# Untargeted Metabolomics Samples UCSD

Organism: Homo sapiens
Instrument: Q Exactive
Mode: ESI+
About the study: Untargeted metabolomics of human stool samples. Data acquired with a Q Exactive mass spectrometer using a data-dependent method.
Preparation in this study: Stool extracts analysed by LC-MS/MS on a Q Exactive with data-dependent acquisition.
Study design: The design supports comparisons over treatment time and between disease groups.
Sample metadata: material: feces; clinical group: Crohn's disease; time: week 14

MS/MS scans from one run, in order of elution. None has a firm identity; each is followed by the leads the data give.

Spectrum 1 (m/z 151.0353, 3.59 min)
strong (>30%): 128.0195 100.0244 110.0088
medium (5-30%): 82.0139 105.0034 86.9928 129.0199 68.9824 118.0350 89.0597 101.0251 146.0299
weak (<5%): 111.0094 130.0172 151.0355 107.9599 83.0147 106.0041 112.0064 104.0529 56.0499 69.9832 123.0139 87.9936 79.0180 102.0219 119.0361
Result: Probably not a sample metabolite as such: magnesium adduct ion, MgC5H7N2O2+.

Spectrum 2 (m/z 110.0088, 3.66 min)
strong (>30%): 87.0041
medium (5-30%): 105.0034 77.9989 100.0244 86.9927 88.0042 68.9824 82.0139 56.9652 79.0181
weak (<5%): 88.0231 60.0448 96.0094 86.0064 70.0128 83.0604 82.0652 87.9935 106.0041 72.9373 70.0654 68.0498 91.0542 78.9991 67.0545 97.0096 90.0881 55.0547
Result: Probably not a sample metabolite as such: magnesium adduct ion, MgC3H4NO2+.

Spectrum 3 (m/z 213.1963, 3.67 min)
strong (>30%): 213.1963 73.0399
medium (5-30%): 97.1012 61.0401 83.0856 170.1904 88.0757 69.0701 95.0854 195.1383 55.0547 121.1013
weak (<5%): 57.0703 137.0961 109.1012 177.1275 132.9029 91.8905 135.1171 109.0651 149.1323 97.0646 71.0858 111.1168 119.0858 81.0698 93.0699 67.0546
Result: Ion C12H25N2O+, likely [M+H]+ of C12H24N2O; structure open.
Peaks:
  55.0547: C4H7+
  57.0703: C4H9+
  69.0701: C5H9+
  73.0399: C2H5N2O+
  83.0856: C6H11+
  88.0757: C4H10NO+
  95.0854: C7H11+
  97.1012: C7H13+
  109.1012: C8H13+
  121.1013: C9H13+ (C3H12N2O lost)
  170.1904: C11H24N+ (HNCO lost)
  213.1963: precursor

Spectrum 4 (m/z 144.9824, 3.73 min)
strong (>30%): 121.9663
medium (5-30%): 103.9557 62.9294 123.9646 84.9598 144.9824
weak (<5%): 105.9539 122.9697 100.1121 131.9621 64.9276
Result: Likely inorganic or metal-containing ion.

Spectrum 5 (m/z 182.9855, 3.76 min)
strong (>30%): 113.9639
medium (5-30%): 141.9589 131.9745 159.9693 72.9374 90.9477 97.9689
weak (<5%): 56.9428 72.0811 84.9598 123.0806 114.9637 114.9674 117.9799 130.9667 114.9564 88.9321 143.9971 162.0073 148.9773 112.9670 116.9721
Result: Likely inorganic or metal-containing ion.

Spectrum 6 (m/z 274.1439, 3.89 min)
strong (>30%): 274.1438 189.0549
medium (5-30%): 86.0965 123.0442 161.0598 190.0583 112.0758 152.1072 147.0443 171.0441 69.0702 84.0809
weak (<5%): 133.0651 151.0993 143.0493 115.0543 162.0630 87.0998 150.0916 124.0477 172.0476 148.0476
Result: [M+H]+ of C16H19NO3; best candidate, uncertain: O=C(C=CC=Cc1ccc(O)c(O)c1)N1CCCCC1.
Structure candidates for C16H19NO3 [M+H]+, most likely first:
  0.66 O=C(C=CC=Cc1ccc(O)c(O)c1)N1CCCCC1
  0.34 something else
Peaks:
  69.0702: C5H9+
  84.0809: C5H10N+
  86.0965: C5H12N+
  112.0758: C6H10NO+
  123.0442: C7H7O2+
  133.0651: C9H9O+
  147.0443: C9H7O2+
  152.1072: C9H14NO+
  161.0598: C10H9O2+
  171.0441: C11H7O2+
  189.0549: C11H9O3+ (C5H11N lost)
  274.1438: precursor

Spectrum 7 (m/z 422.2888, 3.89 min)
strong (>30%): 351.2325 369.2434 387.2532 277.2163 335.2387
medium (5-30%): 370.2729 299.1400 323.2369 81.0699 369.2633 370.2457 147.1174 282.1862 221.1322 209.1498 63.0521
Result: Ion formula probably C24H40NO5+.
Peaks:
  81.0699: C6H9+
  147.1174: C11H15+
  221.1322: C17H17+
  277.2163: C18H29O2+
  323.2369: C23H31O+ (CH9NO4 lost)
  351.2325: C24H31O2+ (H9NO3 lost)
  369.2434: C24H33O3+ (2 H2O + NH3 lost)
  369.2633: C21H37O5+ (C3H3N lost)
  387.2532: C24H35O4+ (H2O + NH3 lost)

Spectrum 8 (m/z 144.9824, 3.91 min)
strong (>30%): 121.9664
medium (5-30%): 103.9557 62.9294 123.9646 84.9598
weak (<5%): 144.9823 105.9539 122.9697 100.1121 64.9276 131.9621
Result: Likely inorganic or metal-containing ion.

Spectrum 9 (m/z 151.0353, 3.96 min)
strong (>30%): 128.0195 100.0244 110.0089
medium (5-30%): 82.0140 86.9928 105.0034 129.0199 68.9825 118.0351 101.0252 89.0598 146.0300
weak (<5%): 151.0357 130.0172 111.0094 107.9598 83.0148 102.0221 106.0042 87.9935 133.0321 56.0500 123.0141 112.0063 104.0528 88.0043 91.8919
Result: Probably not a sample metabolite as such: magnesium adduct ion, MgC5H7N2O2+.

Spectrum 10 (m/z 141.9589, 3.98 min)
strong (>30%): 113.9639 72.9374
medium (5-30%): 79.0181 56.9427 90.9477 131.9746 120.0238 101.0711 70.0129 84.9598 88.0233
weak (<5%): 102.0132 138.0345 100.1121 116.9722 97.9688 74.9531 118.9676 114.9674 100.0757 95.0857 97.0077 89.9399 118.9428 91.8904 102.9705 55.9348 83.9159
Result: Likely inorganic or metal-containing ion.

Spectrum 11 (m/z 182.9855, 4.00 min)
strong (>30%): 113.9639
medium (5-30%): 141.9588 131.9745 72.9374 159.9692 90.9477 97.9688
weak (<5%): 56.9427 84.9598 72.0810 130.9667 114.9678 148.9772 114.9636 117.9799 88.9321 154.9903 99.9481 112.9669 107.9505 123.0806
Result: Likely inorganic or metal-containing ion.

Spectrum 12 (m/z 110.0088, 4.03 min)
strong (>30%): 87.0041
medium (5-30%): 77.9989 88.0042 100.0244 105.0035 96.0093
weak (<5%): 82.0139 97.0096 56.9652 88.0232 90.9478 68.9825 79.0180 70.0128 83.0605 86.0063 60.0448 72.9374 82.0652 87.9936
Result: Probably not a sample metabolite as such: magnesium adduct ion, MgC3H4NO2+.

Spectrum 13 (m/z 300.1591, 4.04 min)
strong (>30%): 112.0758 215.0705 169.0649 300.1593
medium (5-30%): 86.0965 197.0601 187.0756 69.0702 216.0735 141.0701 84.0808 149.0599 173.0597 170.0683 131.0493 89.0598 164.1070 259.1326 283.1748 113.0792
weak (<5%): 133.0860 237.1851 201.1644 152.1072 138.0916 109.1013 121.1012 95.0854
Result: [M+H]+ of C18H21NO3; best candidate, uncertain: O=C(C=CC=CC=Cc1ccc(O)c(O)c1)N1CCCCC1.
Structure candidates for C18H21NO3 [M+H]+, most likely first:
  0.55 O=C(C=CC=CC=Cc1ccc(O)c(O)c1)N1CCCCC1
  0.45 something else
Peaks:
  69.0702: C5H9+
  84.0808: C5H10N+
  86.0965: C5H12N+
  112.0758: C6H10NO+
  131.0493: C9H7O+
  141.0701: C11H9+
  149.0599: C9H9O2+
  152.1072: C9H14NO+
  164.1070: C10H14NO+
  169.0649: C12H9O+
  173.0597: C11H9O2+
  187.0756: C12H11O2+
  197.0601: C13H9O2+
  201.1644: C15H21+ (C3HNO3 lost)
  215.0705: C13H11O3+ (C5H11N lost)
  259.1326: C16H19O3+ (C2H3N lost)
  300.1593: precursor

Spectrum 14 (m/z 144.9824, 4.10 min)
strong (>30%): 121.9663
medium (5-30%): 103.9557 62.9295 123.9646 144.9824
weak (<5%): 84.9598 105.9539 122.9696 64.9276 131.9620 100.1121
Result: Likely inorganic or metal-containing ion.

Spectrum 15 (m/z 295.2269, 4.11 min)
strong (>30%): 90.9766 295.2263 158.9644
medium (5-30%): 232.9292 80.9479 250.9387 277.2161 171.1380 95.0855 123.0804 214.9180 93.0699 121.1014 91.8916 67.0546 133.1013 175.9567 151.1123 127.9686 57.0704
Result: Ion C18H31O3+, likely [M+H]+ of C18H30O3; structure open. Much of the strong signal is not assigned to this ion.

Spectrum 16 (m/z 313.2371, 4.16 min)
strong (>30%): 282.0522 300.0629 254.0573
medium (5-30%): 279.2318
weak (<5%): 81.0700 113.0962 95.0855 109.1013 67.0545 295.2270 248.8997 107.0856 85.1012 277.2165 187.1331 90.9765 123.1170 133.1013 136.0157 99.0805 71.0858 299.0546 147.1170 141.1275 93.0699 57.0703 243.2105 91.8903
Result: Composition C18H33O4+; not identified further. A better scan would help confirm this. Much of the strong signal is not assigned to this ion.

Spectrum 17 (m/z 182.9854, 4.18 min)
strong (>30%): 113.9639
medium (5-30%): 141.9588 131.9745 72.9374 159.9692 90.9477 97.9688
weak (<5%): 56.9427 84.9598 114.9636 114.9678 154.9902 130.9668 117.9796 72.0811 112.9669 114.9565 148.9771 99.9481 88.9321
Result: Likely inorganic or metal-containing ion.

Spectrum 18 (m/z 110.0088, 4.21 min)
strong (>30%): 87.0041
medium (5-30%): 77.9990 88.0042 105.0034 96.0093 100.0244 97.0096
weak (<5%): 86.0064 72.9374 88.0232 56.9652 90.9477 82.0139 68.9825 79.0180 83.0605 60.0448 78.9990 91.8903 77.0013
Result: Probably not a sample metabolite as such: magnesium adduct ion, MgC3H4NO2+.

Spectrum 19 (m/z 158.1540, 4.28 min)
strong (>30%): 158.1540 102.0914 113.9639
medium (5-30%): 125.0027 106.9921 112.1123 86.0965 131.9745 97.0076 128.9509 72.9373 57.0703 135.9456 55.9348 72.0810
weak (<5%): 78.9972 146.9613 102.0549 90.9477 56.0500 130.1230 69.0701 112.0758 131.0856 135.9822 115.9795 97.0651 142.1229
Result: Composition C9H20NO+; not identified further.
